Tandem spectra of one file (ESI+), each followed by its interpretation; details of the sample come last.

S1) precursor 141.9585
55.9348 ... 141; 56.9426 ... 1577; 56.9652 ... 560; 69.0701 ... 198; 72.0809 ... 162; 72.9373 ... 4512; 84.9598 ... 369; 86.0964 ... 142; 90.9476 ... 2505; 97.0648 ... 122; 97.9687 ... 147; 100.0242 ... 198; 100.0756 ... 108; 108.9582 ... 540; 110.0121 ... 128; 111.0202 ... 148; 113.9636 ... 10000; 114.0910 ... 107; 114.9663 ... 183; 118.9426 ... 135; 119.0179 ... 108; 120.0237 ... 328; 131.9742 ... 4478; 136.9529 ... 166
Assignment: Reads as inorganic or metal-containing ion. Estimated probability 0.80. Observed at 1.5 min.

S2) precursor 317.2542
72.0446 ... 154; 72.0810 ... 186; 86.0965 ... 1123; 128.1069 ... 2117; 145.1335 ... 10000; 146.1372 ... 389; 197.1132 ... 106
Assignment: Candidate ion formulas, none certain: C15H33N4O3+, score 0.69. Top candidate: [M+H]+ of C15H32N4O3. Under C15H33N4O3+: peaks explained: 145.1335 C7H17N2O+, 128.1069 C7H14NO+, 86.0965 C5H12N+. Observed at 0.3 min.

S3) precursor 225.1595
70.0653 ... 6694 C4H8N+; 71.0686 ... 190; 72.0446 ... 205; 72.0810 ... 663 C4H10N+; 84.0444 ... 6328 C4H6NO+; 84.0808 ... 218; 85.0477 ... 152; 86.0964 ... 431 C5H12N+; 87.0440 ... 397; 89.0596 ... 178; 103.0389 ... 455; 112.0755 ... 267; 113.9636 ... 158; 114.0913 ... 1835 C6H12NO+; 116.0705 ... 10000 C5H10NO2+; 117.0739 ... 302; 123.0914 ... 228; 126.0437 ... 103; 141.1020 ... 513 C7H13N2O+ (loss of C5H8O); 155.1177 ... 371; 163.0968 ... 352; 168.1015 ... 357; 181.0969 ... 3330 C9H13N2O2+ (loss of C3H8); 182.1022 ... 181; 191.0920 ... 107; 209.0917 ... 3225; 209.1258 ... 491; 210.0756 ... 124; 210.0952 ... 272; 210.1125 ... 125; 211.1443 ... 100
Assignment: Ion C12H21N2O2+, likely [M+H]+ of C12H20N2O2; structure open. Estimated probability 0.80. Observed at 0.5 min.

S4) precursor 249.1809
56.9652 ... 1012; 69.0702 ... 712 C5H9+; 72.0810 ... 1208 C4H10N+; 84.0809 ... 10000 C5H10N+; 84.9598 ... 730; 86.0965 ... 8496 C5H12N+; 95.0491 ... 2952 C6H7O+; 98.0963 ... 523 C6H12N+; 98.9752 ... 539; 103.1228 ... 1506 C5H15N2+; 105.0698 ... 5542 C8H9+; 106.9920 ... 713; 112.0757 ... 933 C6H10NO+; 125.0025 ... 1428; 134.0964 ... 1725 C9H12N+; 134.9869 ... 1469; 152.9975 ... 2874; 161.0022 ... 780; 178.1226 ... 2140 C11H16NO+ (loss of H9NO3); 181.0546 ... 822; 189.0435 ... 886; 190.0600 ... 1033; 195.1490 ... 1642 C11H19N2O+ (loss of 3 H2O); 196.1334 ... 1969 C11H18NO2+ (loss of 2 H2O + NH3); 199.0651 ... 1024; 203.0489 ... 2400; 203.9382 ... 611; 204.1376 ... 554; 207.0540 ... 654; 208.9428 ... 634; 213.1598 ... 1746 C11H21N2O2+ (loss of 2 H2O); 214.1438 ... 1207 C11H20NO3+ (loss of H2O + NH3); 221.0600 ... 1761; 226.9543 ... 894; 231.1704 ... 1296 C11H23N2O3+ (loss of H2O); 249.1786 ... 2041 C11H25N2O4+ precursor
Assignment: Best ion formula, uncertain: C11H25N2O4+. Estimated probability 0.53. Observed at 1.7 min.

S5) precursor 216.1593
56.9652 ... 665; 58.0656 ... 1025 C3H8N+; 69.0702 ... 261 C5H9+; 70.0653 ... 649 C4H8N+; 71.0858 ... 431 C5H11+; 72.0445 ... 362 C3H6NO+; 72.0810 ... 1416 C4H10N+; 74.0602 ... 272 C3H8NO+; 84.0809 ... 546 C5H10N+; 84.9597 ... 2007; 85.0286 ... 291 C4H5O2+; 86.0601 ... 486 C4H8NO+; 86.0964 ... 1854 C5H12N+; 95.0489 ... 247 C6H7O+; 100.1120 ... 627 C6H14N+; 102.9701 ... 437; 113.0596 ... 263 C6H9O2+; 114.0914 ... 265 C6H12NO+; 116.0705 ... 1094 C5H10NO2+; 116.9860 ... 372; 121.0648 ... 291 C8H9O+ (loss of C3H13NO2); 128.0707 ... 279 C6H10NO2+ (loss of C5H12O); 128.1070 ... 268 C7H14NO+ (loss of C4H8O2); 134.9962 ... 306; 142.0861 ... 274 C7H12NO2+ (loss of C4H10O); 142.1224 ... 695 C8H16NO+ (loss of C3H6O2); 156.1385 ... 498 C9H18NO+ (loss of C2H4O2); 158.1175 ... 650 C8H16NO2+ (loss of C3H6O); 160.0968 ... 3193 C7H14NO3+ (loss of C4H8); 165.0071 ... 362; 170.1539 ... 391 C10H20NO+ (loss of CH2O2); 193.0022 ... 246; 198.1121 ... 262; 198.1490 ... 1335 C11H20NO2+ (loss of H2O); 198.9747 ... 262; 216.1595 ... 10000 C11H22NO3+ precursor
Assignment: Ion C11H22NO3+, likely [M+H]+ of C11H21NO3; structure open. Estimated probability 0.82. Observed at 1.0 min.

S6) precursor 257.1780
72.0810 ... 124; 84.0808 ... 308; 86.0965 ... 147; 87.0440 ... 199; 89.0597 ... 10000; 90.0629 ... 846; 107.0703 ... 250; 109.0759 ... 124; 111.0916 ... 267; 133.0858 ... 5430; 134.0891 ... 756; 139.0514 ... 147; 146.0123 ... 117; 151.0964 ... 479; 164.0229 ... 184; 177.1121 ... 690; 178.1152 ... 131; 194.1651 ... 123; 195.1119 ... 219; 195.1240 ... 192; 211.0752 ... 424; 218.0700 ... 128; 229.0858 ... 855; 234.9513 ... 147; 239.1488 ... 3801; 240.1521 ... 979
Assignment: No confident match or formula. Observed at 0.5 min.

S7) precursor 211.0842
70.0654 ... 444 C4H8N+; 72.0446 ... 341; 72.0810 ... 3566 C4H10N+; 80.0497 ... 573 C5H6N+; 84.0809 ... 1049 C5H10N+; 86.0964 ... 2453 C5H12N+; 89.0596 ... 700; 97.0760 ... 452 C5H9N2+; 100.0241 ... 362; 109.0760 ... 631 C6H9N2+; 110.0713 ... 914; 114.0912 ... 770 C6H12NO+ (loss of C2H4KNO); 122.0838 ... 316; 123.0920 ... 378; 124.0866 ... 393; 125.0709 ... 432 C6H9N2O+ (loss of C2H7KO); 134.0274 ... 324; 137.1072 ... 10000 C8H13N2+ (loss of H3KO2); 139.0864 ... 411 C7H11N2O+ (loss of CH5KO); 140.0704 ... 328; 141.1022 ... 1380 C7H13N2O+ (loss of CH3KO); 142.0347 ... 1227; 151.0859 ... 508; 151.1229 ... 2350; 156.0775 ... 362; 160.0451 ... 669; 165.0509 ... 352; 166.0837 ... 2008; 166.0974 ... 398; 171.0976 ... 837; 184.0451 ... 915; 193.1332 ... 1397; 194.0430 ... 405; 194.1163 ... 379; 195.0765 ... 494; 211.0845 ... 1427 C8H16KN2O2+ precursor
Assignment: [M+K]+ of C8H16N2O2; best candidate, uncertain: N-(4-acetamidobutyl)acetamide, CC(=O)NCCCCNC(C)=O. Another ion of the same compound would help confirm this. Estimated probability 0.56. Observed at 0.3 min.

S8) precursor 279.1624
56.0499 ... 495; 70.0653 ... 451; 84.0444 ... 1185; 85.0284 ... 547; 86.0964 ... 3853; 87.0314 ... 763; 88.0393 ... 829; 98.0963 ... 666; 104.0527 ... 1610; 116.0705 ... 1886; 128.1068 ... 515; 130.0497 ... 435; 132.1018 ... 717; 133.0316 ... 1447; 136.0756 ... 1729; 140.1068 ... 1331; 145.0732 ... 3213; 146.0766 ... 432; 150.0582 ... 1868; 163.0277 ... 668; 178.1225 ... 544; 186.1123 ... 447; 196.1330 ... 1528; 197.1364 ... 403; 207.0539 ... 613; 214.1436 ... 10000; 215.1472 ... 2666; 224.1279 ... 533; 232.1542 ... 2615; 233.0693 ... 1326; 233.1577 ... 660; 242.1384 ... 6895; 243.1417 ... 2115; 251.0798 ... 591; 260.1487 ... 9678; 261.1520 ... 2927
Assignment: Best ion formula, uncertain: C12H24NO6+. What was isolated is the M+1 isotope of that ion. Estimated probability 0.69. Observed at 0.4 min.

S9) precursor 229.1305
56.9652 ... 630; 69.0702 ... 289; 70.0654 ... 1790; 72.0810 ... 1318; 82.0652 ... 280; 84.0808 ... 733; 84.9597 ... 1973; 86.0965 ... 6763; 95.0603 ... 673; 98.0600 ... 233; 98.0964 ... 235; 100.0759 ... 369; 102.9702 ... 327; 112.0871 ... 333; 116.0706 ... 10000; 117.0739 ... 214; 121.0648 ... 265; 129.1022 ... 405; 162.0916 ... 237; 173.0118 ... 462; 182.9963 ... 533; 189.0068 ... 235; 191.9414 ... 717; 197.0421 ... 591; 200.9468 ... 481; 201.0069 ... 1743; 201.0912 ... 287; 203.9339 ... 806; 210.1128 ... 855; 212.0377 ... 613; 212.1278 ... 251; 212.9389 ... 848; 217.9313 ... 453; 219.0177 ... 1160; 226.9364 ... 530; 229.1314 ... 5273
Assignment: Composition C12H18N2NaO+; not identified further. Another ion of the same compound would help confirm this. Observed at 1.3 min.

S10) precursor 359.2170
70.0653 ... 241 C4H8N+; 72.0810 ... 897 C4H10N+; 84.0808 ... 418 C5H10N+; 86.0965 ... 1711 C5H12N+; 89.0597 ... 644 C4H9O2+; 103.0391 ... 161 C4H7O3+; 114.0915 ... 254 C6H12NO+; 116.0706 ... 320 C5H10NO2+; 120.0807 ... 1421 C8H10N+; 126.0911 ... 173 C7H12NO+; 128.1069 ... 168 C7H14NO+; 133.0858 ... 276; 145.1335 ... 222 C7H17N2O+; 156.1383 ... 1141 C9H18NO+; 166.0863 ... 1313 C9H12NO2+; 173.1648 ... 2954 C9H21N2O+; 187.1441 ... 330 C9H19N2O2+; 193.0965 ... 165 C10H13N2O2+; 195.1233 ... 813 C8H19O5+; 195.1488 ... 301 C11H19N2O+; 198.0980 ... 179 C6H16NO6+; 216.1234 ... 321 C10H18NO4+; 227.1027 ... 161 C10H15N2O4+; 229.1174 ... 228 C10H17N2O4+; 240.1845 ... 166; 266.1859 ... 507; 268.1771 ... 212; 269.1855 ... 1298 C14H25N2O3+ (loss of C3H6O3); 285.1803 ... 1354 C14H25N2O4+ (loss of C3H6O2); 289.1385 ... 191 C12H21N2O6+ (loss of C5H10); 293.1480 ... 197; 296.1946 ... 156; 323.1964 ... 204 C17H27N2O4+ (loss of 2 H2O); 340.2227 ... 221; 341.1708 ... 201; 359.2177 ... 10000 C17H31N2O6+ precursor
Assignment: Best ion formula, uncertain: C17H31N2O6+. Estimated probability 0.53. Observed at 0.6 min.

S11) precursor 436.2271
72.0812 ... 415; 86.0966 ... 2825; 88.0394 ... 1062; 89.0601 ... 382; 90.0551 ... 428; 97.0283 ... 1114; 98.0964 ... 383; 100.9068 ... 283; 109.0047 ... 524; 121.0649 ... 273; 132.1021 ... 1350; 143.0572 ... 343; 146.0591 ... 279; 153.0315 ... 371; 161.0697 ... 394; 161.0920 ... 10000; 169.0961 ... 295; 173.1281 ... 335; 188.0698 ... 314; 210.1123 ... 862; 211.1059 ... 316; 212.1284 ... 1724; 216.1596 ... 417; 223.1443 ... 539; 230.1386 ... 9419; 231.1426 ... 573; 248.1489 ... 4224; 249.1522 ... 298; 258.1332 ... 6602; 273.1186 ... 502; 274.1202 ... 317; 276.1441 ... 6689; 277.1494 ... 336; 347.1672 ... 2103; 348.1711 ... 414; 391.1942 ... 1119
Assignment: Fragments with one fitting formula: 161.0920 C6H13N2O3+, 132.1021 C6H14NO2+, 97.0283 C5H5O2+, 88.0394 C3H6NO2+, 86.0966 C5H12N+. Observed at 0.9 min.

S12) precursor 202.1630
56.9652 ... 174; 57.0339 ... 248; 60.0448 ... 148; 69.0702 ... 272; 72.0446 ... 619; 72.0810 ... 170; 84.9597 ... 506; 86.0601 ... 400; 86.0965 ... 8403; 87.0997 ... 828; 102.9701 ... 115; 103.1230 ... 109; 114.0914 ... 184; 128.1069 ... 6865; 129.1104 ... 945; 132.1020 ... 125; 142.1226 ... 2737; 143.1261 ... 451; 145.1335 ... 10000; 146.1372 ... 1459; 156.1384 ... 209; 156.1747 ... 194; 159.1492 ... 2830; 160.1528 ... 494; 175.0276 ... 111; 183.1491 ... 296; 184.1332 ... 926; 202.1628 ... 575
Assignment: Ion C10H21N2O2+, likely [M+H]+ of C10H20N2O2; structure open. Class: Carboxylic acids and derivatives. What was isolated is the M+1 isotope of that ion. Estimated probability 0.93. Observed at 1.2 min.

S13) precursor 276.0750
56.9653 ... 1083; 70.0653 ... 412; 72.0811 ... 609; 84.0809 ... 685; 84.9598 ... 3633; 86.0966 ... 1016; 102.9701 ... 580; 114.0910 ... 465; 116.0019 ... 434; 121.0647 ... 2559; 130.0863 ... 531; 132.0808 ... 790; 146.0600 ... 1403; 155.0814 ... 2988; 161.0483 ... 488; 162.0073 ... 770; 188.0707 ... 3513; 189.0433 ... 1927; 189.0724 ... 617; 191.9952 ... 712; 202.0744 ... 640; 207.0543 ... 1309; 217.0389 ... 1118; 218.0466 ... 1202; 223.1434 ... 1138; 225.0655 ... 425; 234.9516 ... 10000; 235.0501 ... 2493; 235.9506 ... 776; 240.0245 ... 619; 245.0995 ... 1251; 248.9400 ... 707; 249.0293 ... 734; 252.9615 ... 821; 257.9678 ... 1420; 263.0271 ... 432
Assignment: Fragments with one fitting formula: 155.0814 C7H11N2O2+, 130.0863 C6H12NO2+, 121.0647 C8H9O+, 86.0966 C5H12N+, 84.0809 C5H10N+, 72.0811 C4H10N+. Observed at 1.6 min.

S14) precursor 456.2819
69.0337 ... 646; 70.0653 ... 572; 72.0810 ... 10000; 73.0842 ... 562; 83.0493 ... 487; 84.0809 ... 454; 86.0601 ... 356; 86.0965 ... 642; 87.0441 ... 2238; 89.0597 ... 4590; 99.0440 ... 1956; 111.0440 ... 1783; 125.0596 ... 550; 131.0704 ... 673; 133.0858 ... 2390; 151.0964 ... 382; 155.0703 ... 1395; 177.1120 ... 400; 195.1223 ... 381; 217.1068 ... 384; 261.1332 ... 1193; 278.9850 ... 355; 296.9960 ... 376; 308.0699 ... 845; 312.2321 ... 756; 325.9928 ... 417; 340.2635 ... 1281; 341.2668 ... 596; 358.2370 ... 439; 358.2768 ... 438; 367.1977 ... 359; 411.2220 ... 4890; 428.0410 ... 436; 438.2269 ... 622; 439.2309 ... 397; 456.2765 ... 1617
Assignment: Fragments with one fitting formula: 155.0703 C8H11O3+, 131.0704 C6H11O3+, 125.0596 C7H9O2+, 111.0440 C6H7O2+, 99.0440 C5H7O2+, 89.0597 C4H9O2+, 87.0441 C4H7O2+, 86.0965 C5H12N+, 72.0810 C4H10N+, 70.0653 C4H8N+, 69.0337 C4H5O+. Observed at 2.3 min.

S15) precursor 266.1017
69.0701 ... 830 C5H9+; 70.0653 ... 455 C4H8N+; 71.0857 ... 2030 C5H11+; 72.0811 ... 681 C4H10N+; 84.0444 ... 2937 C4H6NO+; 84.0809 ... 578 C5H10N+; 85.0285 ... 461 C4H5O2+; 86.0965 ... 972 C5H12N+; 89.0597 ... 889 C4H9O2+; 91.0542 ... 3486 C7H7+; 97.0647 ... 631 C6H9O+; 98.0200 ... 1096; 102.0549 ... 1978 C4H8NO2+; 105.0698 ... 1033 C8H9+; 107.0253 ... 1644; 112.0174 ... 979; 115.0753 ... 828 C6H11O2+; 116.0706 ... 396; 120.0807 ... 850 C8H10N+; 121.0227 ... 10000; 121.0645 ... 450 C8H9O+; 130.0282 ... 3127; 130.0498 ... 8599 C5H8NO3+; 143.0701 ... 1063 C7H11O3+; 148.0603 ... 2903 C5H10NO4+; 155.0438 ... 350; 163.1232 ... 400; 169.0514 ... 2522 C11H7NO+•; 177.0222 ... 2849; 178.0257 ... 465; 183.0490 ... 547; 186.0433 ... 518; 192.9946 ... 1029; 195.0327 ... 1312; 223.0280 ... 2335; 241.0383 ... 1277
Assignment: Composition C13H16NO5+; not identified further. Class: Carboxylic acids and derivatives. Estimated probability 0.96. Observed at 2.2 min.

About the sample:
Source: Homo sapiens
Mass spectrometer: Q Exactive
Study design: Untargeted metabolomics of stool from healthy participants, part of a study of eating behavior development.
This injection: method: C18 RP-UHPLC, Q Exactive, positive mode; clinical group: healthy; extract: ethanol-water (9:1); material: stool
Title: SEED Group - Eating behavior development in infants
Tags: Metabolomics
